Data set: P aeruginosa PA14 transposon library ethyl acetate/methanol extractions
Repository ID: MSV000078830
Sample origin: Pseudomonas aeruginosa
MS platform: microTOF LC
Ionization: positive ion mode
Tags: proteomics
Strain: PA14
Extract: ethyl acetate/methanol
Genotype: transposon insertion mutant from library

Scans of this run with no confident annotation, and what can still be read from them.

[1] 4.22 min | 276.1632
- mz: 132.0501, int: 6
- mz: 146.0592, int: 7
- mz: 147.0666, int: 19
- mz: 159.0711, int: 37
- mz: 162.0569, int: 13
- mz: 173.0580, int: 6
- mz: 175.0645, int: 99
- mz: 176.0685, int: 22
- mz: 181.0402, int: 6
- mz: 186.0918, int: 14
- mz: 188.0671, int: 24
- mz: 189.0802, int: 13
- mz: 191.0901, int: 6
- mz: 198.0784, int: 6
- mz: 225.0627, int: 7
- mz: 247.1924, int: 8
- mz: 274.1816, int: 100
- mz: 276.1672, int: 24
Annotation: Ion formula probably C16H22NO3+. A better scan would help confirm this.

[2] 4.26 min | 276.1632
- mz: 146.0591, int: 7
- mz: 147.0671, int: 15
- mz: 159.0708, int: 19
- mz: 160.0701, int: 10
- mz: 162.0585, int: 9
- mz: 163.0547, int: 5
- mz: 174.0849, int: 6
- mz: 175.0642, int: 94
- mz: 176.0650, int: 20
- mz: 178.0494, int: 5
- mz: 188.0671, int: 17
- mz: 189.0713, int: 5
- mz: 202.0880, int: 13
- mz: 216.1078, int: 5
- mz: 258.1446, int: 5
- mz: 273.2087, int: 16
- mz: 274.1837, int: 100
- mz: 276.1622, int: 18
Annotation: Ion formula probably C16H22NO3+. A better scan would help confirm this. Much of the strong signal is not assigned to this ion.

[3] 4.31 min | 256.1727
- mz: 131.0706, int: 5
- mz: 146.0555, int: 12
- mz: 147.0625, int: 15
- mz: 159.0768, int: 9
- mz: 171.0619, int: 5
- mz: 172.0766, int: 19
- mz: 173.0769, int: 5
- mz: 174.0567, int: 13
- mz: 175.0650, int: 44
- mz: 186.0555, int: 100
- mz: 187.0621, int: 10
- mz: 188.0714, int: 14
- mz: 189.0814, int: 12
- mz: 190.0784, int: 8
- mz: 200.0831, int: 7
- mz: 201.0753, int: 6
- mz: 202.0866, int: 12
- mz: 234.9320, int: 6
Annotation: Reads as calcium adduct ion (CaC11H26N3O+). Confidence 0.57.
